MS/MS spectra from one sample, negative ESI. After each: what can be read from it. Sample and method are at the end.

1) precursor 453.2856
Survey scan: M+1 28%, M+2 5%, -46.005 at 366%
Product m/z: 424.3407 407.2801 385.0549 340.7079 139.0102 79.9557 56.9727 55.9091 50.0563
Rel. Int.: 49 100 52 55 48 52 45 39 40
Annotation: Composition C25H41O7-; not identified further. Much of the strong signal is not assigned to this ion. RT 4.5 min. Collision energy 60.

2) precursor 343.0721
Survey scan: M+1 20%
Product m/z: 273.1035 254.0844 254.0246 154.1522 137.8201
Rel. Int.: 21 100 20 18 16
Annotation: Tentative composition C20H11N2O4-. RT 5.1 min. Collision energy 60.

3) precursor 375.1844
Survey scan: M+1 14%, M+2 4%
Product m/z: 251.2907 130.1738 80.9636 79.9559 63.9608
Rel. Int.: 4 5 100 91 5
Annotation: Tentative composition C18H31O6S-. A better scan would help confirm this. Much of the strong signal is not assigned to this ion. RT 5.0 min. Collision energy 60.

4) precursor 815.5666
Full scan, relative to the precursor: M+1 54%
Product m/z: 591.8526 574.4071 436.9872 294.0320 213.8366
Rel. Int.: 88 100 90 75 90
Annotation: Tentative composition C48H79O10-. Another ion of the same compound would help confirm this. Much of the strong signal is not assigned to this ion. RT 4.8 min. Collision energy 60.

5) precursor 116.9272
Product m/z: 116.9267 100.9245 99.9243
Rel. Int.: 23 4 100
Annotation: Reads as inorganic or metal-containing ion. (p = 0.80). RT 4.8 min. Collision energy 60.

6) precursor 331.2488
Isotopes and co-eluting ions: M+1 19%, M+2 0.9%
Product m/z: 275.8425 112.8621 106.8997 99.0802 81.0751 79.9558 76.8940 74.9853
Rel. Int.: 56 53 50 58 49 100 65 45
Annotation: Ion C18H35O5-, likely [M-H]- of C18H36O5; structure open. Much of the strong signal is not assigned to this ion. RT 4.7 min. Collision energy 60.

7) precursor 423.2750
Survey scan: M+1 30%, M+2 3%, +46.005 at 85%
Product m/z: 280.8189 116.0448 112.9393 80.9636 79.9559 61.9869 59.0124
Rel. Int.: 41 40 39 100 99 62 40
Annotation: Tentative composition C24H39O6-. A better scan would help confirm this. Much of the strong signal is not assigned to this ion. RT 4.4 min. Collision energy 60.

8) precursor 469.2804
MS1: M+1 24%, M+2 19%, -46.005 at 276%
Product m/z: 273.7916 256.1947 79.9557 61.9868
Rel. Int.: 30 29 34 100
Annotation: Tentative composition C25H41O8-. Another ion of the same compound would help confirm this. Much of the strong signal is not assigned to this ion. RT 4.5 min. Collision energy 60.

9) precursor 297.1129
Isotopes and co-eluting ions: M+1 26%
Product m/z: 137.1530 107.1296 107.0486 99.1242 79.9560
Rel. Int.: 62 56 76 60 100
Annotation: Tentative composition C18H17O4-. A better scan would help confirm this. Much of the strong signal is not assigned to this ion. RT 4.8 min. Collision energy 60.

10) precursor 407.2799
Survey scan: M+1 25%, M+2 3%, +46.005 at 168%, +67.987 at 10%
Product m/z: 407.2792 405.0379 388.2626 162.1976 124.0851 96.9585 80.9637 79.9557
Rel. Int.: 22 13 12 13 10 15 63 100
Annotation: Tentative composition C24H39O5-. Another ion of the same compound would help confirm this. Much of the strong signal is not assigned to this ion. RT 4.7 min. Collision energy 60.

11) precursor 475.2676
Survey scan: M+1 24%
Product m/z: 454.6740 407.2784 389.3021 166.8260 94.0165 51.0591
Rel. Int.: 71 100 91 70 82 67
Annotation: Composition C25H40NaO7-; not identified further. Another ion of the same compound would help confirm this. Much of the strong signal is not assigned to this ion. RT 4.9 min. Collision energy 60.

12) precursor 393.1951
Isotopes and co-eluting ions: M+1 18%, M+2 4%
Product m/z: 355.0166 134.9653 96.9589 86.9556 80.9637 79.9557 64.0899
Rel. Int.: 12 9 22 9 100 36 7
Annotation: Tentative composition C18H33O7S-. Another ion of the same compound would help confirm this. Much of the strong signal is not assigned to this ion. RT 5.0 min. Collision energy 60.

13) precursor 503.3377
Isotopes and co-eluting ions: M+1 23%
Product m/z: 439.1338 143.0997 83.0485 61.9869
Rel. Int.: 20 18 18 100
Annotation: Tentative composition C30H47O6-. A better scan would help confirm this. Much of the strong signal is not assigned to this ion. RT 5.0 min. Collision energy 60.

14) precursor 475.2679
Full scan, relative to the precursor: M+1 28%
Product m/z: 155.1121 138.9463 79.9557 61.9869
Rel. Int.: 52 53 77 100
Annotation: Tentative composition C25H40NaO7-. Another ion of the same compound would help confirm this. Much of the strong signal is not assigned to this ion. RT 4.4 min. Collision energy 60.

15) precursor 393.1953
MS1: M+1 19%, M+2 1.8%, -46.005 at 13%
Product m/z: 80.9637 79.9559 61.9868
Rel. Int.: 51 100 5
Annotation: Tentative composition C18H33O7S-. A better scan would help confirm this. RT 4.5 min. Collision energy 60.

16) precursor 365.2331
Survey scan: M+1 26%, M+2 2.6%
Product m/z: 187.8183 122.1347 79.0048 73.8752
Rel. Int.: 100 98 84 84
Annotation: Composition C21H33O5-; not identified further. Much of the strong signal is not assigned to this ion. RT 4.9 min. Collision energy 60.

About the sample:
Sample origin: Rattus norvegicus
Instrument: Thermo Q Exactive Orbitrap
Run details: dose: 0.07875 g/kg body weight; material: feces; treatment: Rhododendron molle extract; health: CCl4-induced liver fibrosis; time: 2 weeks; concentration: 0.07875g/kg (body weight)
Title: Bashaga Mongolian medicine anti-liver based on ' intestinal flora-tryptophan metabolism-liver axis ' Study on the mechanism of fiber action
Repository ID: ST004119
